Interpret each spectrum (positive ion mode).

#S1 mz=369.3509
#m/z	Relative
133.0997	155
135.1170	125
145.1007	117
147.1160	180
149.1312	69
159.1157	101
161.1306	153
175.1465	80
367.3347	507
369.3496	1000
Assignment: The ion is C27H45+. Elutes at 9.4 min.

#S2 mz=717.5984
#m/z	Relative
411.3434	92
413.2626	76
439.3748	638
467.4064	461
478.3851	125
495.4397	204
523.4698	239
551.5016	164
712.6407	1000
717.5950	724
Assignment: Tentative composition C43H82NaO6+. Likely class: Glycerolipids. Estimated probability 0.68. Elutes at 9.5 min.

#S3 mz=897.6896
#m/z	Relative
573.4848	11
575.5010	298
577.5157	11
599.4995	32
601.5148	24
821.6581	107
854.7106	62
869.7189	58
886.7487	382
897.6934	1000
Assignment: The ion is C57H94NaO6+. This ion alone may not settle the call. Elutes at 9.7 min.

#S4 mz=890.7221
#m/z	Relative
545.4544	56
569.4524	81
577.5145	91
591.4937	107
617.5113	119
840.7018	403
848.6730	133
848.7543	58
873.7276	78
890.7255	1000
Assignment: Tentative composition C57H96NO6+. Estimated probability 0.89. Elutes at 9.7 min.
Fragment ions: 545.4544 C35H61O4+; 569.4524 C37H61O4+; 577.5145 C37H69O4+; 591.4937 C37H67O5+; 617.5113 C39H69O5+; 840.7018 C53H94NO6+ (C4H2 lost); 848.6730 C54H90NO6+ (C3H6 lost); 890.7255 C57H96NO6+ precursor

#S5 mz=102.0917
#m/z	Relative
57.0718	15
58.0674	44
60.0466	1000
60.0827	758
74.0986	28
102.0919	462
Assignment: Tentative composition C5H12NO+. Elutes at 9.8 min.

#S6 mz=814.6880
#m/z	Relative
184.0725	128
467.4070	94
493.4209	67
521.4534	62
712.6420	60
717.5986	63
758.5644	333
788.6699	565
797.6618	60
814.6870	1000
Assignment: Tentative composition C51H92NO6+. Estimated probability 0.84. Elutes at 9.5 min.
Fragment ions: 184.0725 C9H12O4+•; 467.4070 C29H55O4+; 493.4209 C31H57O4+; 521.4534 C33H61O4+; 712.6420 C43H86NO6+ (C8H6 lost); 717.5986 C45H81O6+ (C6H11N lost); 788.6699 C49H90NO6+ (C2H2 lost); 797.6618 C51H89O6+ (NH3 lost); 814.6870 C51H92NO6+ precursor

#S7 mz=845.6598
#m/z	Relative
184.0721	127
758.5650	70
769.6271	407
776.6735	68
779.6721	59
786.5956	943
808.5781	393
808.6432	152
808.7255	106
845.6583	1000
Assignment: Tentative composition C53H90NaO6+. This ion alone may not settle the call. Much of the strong signal is not assigned to this ion. Elutes at 9.6 min.

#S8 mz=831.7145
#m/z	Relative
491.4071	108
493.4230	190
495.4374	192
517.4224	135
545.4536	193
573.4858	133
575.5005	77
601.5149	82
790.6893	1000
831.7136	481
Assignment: Tentative composition C51H95N2O6+. This ion alone may not settle the call. Estimated probability 0.77. Elutes at 9.7 min.
Fragment ions: 493.4230 C31H57O4+; 495.4374 C31H59O4+; 573.4858 C37H65O4+; 790.6893 C49H92NO6+ (C2H3N lost); 831.7136 C51H95N2O6+ precursor

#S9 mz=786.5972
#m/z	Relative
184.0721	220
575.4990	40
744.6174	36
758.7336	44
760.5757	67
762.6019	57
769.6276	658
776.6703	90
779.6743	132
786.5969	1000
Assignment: Tentative composition C44H85NO8P+. Elutes at 9.6 min.

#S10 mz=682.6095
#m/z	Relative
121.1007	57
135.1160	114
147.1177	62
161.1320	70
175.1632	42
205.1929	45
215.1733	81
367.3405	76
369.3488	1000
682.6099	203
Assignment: Likely the lipid CE 18:2;O (C45H76O3, [M+NH4]+). This scan alone may not settle the call. Estimated probability 0.80. Elutes at 9.9 min.
Fragment ions: 121.1007 C9H13+; 135.1160 C10H15+; 161.1320 C12H17+; 369.3488 C27H45+; 682.6099 C45H80NO3+ precursor

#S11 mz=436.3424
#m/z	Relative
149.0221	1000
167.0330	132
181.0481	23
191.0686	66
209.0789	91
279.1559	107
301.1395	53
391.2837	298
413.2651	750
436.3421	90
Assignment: Likely formula C26H42O4 ([M+NH4]+, ion C26H46NO4+). Likely class: Benzene and substituted derivatives. This scan alone may not settle the call. Estimated probability 0.81. Elutes at 9.5 min.
Fragment ions: 149.0221 C8H5O3+; 167.0330 C8H7O4+; 191.0686 C11H11O3+; 209.0789 C11H13O4+; 391.2837 C24H39O4+ (C2H7N lost); 436.3421 C26H46NO4+ precursor
Possible structures for C26H42O4 [M+NH4]+ (probability): Dinonyl phthalate, CCCCCCCCCOC(=O)c1ccccc1C(=O)OCCCCCCCCC, p=9%; Octyl decyl phthalate, CCCCCCCCCCOC(=O)c1ccccc1C(=O)OCCCCCCCC, p=4%; 1-O-heptyl 2-O-undecyl benzene-1,2-dicarboxylate, CCCCCCCCCCCOC(=O)c1ccccc1C(=O)OCCCCCCC, p=3%; bis(2-ethylheptyl) benzene-1,2-dicarboxylate, CCCCCC(CC)COC(=O)c1ccccc1C(=O)OCC(CC)CCCCC, p=3%; something else, p=81%

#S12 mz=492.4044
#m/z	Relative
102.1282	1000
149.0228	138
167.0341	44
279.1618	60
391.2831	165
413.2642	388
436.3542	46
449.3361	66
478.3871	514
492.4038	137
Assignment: Tentative composition C30H54NO4+. Estimated probability 0.50. Elutes at 9.5 min.
Fragment ions: 102.1282 C6H16N+; 149.0228 C8H5O3+; 167.0341 C8H7O4+; 391.2831 C24H39O4+ (C6H15N lost); 478.3871 C29H52NO4+ (CH2 lost); 492.4038 C30H54NO4+ precursor

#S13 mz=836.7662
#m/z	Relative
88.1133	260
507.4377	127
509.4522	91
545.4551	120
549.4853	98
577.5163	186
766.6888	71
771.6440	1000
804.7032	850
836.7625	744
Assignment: Tentative composition C52H102NO6+. Much of the strong signal is not assigned to this ion. Elutes at 9.8 min.

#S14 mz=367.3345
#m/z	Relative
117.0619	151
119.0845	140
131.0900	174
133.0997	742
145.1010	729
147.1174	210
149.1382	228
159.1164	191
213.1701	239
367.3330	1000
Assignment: The ion is C27H43+. Elutes at 9.4 min.

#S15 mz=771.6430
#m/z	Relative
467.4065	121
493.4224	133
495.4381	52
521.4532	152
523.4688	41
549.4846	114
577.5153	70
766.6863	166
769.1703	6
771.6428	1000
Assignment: Tentative composition C47H88NaO6+. Likely class: Glycerolipids. This ion alone may not settle the call. Estimated probability 0.87. Elutes at 9.8 min.

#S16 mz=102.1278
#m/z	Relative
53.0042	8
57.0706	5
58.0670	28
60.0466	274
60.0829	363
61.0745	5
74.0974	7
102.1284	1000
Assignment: Tentative composition C6H16N+. Elutes at 9.5 min.

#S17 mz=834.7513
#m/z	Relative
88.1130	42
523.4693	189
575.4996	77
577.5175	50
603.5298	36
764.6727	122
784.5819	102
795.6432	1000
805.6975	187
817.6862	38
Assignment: Tentative composition C52H100NO6+. Much of the strong signal is not assigned to this ion. Elutes at 9.6 min.

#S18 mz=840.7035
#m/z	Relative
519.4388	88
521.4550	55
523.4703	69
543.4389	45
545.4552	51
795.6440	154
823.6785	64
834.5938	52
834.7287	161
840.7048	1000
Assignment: The ion is C53H94NO6+. Likely class: Glycerolipids. Estimated probability 0.96. Elutes at 9.7 min.
Fragment ions: 519.4388 C33H59O4+; 521.4550 C33H61O4+; 523.4703 C33H63O4+; 543.4389 C35H59O4+; 545.4552 C35H61O4+; 795.6440 C51H87O6+ (C2H7N lost); 823.6785 C53H91O6+ (NH3 lost); 840.7048 C53H94NO6+ precursor

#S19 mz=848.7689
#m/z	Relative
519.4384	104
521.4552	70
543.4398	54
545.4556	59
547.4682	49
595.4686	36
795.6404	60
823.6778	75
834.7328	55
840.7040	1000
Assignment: Tentative composition C53H102NO6+. Much of the strong signal is not assigned to this ion. Elutes at 9.7 min.

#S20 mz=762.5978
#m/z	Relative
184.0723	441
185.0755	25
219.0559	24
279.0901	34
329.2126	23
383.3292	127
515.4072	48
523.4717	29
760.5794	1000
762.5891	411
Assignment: Tentative composition C42H85NO8P+. Elutes at 9.6 min.

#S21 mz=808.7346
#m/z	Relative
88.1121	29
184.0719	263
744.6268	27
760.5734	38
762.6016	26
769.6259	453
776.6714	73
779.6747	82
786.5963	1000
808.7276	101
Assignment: Tentative composition C50H98NO6+. This scan alone may not settle the call. Much of the strong signal is not assigned to this ion. Elutes at 9.6 min.

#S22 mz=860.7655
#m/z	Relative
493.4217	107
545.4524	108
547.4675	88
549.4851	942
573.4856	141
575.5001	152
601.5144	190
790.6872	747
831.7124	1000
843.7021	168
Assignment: Tentative composition C54H102NO6+. Estimated probability 0.71. Elutes at 9.7 min.
Fragment ions: 493.4217 C31H57O4+; 545.4524 C35H61O4+; 547.4675 C35H63O4+; 549.4851 C35H65O4+; 573.4856 C37H65O4+; 575.5001 C37H67O4+; 601.5144 C39H69O4+; 790.6872 C49H92NO6+ (C5H10 lost)

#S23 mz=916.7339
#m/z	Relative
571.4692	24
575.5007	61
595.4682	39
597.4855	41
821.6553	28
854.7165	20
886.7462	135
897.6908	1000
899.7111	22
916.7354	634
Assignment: The ion is C59H98NO6+. Much of the strong signal is not assigned to this ion. Elutes at 9.8 min.

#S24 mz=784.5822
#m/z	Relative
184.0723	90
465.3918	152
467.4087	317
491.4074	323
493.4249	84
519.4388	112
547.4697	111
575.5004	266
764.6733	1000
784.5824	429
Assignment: Tentative composition C44H83NO8P+. This scan alone may not settle the call. Estimated probability 0.70. Elutes at 9.6 min.
Fragment ions: 184.0723 C5H15NO4P+; 465.3918 C29H53O4+; 467.4087 C29H55O4+; 491.4074 C31H55O4+; 493.4249 C31H57O4+; 519.4388 C33H59O4+; 547.4697 C35H63O4+; 575.5004 C37H67O4+; 784.5824 C44H83NO8P+ precursor

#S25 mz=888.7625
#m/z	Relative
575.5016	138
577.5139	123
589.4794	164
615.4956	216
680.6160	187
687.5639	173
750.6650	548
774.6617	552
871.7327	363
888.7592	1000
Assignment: Tentative composition C55H102NO7+. Estimated probability 0.77. Elutes at 9.4 min.
Fragment ions: 575.5016 C37H67O4+; 577.5139 C37H69O4+; 589.4794 C37H65O5+; 615.4956 C39H67O5+; 680.6160 C42H82NO5+; 774.6617 C48H88NO6+ (C7H14O lost); 871.7327 C55H99O7+ (NH3 lost); 888.7592 C55H102NO7+ precursor

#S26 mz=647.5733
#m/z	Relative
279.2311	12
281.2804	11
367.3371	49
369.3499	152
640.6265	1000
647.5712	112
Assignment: Tentative composition C45H75O2+. Much of the strong signal is not assigned to this ion. Elutes at 9.4 min.

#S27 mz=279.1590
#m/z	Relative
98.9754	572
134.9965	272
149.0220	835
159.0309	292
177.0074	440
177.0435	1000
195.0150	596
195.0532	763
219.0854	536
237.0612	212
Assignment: The ion is C16H23O4+. Much of the strong signal is not assigned to this ion. Elutes at 9.6 min.

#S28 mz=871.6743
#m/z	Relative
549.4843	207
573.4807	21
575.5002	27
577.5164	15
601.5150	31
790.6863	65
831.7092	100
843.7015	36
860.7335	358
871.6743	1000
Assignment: Tentative composition C55H92NaO6+. This ion alone may not settle the call. Elutes at 9.7 min.

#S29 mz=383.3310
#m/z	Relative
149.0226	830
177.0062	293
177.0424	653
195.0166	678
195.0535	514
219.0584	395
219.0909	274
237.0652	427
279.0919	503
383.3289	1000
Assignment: Tentative composition C27H43O+. May be an in-source fragment. Much of the strong signal is not assigned to this ion. Elutes at 9.6 min.

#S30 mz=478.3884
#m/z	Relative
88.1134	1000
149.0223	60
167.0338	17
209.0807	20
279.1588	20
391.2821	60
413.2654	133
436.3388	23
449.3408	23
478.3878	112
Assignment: Tentative composition C29H52NO4+. This scan alone may not settle the call. Elutes at 9.5 min.

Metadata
Source: Homo sapiens
Material: plasma
Title: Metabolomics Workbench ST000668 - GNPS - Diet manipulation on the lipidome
